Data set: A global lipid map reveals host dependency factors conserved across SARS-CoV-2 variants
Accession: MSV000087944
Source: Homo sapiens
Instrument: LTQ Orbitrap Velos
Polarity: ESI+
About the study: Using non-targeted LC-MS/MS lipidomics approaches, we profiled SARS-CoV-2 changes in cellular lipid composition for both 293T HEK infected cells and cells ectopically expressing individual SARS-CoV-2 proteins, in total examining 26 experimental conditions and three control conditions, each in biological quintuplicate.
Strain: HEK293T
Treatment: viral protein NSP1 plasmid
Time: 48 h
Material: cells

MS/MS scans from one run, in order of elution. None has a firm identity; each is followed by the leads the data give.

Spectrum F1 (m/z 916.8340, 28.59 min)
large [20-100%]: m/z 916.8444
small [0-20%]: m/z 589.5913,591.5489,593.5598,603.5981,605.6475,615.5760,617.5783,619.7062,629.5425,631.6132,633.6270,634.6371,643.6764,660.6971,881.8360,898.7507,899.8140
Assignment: Ion formula probably C58H110NO6+.

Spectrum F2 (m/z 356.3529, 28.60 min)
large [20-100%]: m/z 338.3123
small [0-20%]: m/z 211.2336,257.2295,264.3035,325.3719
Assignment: Composition C22H46NO2+; not identified further. Some main peaks are unassigned, so the spectrum may be mixed.

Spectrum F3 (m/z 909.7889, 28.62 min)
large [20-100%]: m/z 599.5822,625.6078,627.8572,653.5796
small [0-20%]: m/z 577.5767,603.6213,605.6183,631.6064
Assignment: Composition C57H106NaO6+; not identified further. A better scan would help confirm this.

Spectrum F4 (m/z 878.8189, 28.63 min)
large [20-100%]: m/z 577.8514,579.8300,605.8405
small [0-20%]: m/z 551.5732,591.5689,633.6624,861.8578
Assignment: Ion formula probably C55H108NO6+. A better scan would help confirm this. Some main peaks are unassigned, so the spectrum may be mixed.

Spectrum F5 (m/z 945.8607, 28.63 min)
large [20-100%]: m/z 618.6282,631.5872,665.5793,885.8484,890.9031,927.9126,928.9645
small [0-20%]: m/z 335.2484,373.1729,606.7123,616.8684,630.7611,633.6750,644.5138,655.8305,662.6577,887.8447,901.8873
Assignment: Ion formula probably C59H113N2O6+. This ion alone may not settle the call.

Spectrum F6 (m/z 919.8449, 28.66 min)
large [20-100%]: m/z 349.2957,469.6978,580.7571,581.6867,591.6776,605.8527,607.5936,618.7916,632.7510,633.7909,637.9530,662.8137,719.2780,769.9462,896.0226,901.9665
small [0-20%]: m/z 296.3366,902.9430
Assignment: Ion formula probably C57H111N2O6+. This ion alone may not settle the call.

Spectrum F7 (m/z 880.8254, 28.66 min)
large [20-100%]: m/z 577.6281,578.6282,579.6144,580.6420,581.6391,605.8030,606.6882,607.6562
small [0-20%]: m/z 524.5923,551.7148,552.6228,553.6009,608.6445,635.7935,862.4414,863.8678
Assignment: Ion formula probably C55H108NO6+. The selected precursor is its M+2 isotope peak.

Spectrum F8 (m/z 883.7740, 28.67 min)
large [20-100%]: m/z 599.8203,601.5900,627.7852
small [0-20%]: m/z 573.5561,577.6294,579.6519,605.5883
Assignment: Composition C55H104NaO6+; not identified further. A better scan would help confirm this. Some main peaks are unassigned, so the spectrum may be mixed.

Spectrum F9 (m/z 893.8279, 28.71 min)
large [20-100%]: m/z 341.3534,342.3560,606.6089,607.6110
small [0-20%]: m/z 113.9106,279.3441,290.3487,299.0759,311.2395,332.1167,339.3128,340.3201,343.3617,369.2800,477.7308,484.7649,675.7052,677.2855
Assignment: Ion formula probably C55H109N2O6+. This ion alone may not settle the call.

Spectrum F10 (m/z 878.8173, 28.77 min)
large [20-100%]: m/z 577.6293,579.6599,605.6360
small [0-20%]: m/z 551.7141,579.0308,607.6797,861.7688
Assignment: Ion formula probably C55H108NO6+.

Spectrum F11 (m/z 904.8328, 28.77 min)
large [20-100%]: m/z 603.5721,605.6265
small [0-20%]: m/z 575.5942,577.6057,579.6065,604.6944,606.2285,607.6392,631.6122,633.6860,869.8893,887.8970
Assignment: Ion formula probably C57H110NO6+. A better scan would help confirm this.

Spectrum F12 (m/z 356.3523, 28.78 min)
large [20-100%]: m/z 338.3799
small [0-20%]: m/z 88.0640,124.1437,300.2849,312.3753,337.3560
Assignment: Ion formula probably C22H46NO2+. Some main peaks are unassigned, so the spectrum may be mixed.

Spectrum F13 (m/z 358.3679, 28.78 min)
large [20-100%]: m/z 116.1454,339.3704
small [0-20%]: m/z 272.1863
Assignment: Ion formula probably C22H48NO2+.

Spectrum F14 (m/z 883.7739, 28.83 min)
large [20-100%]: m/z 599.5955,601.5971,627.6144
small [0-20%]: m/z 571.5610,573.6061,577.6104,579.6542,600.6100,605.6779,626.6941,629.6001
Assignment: Composition C55H104NaO6+; not identified further. A better scan would help confirm this.

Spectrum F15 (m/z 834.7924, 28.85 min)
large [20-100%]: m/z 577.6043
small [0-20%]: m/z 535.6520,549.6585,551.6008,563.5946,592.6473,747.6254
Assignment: Ion formula probably C53H104NO5+. A better scan would help confirm this.
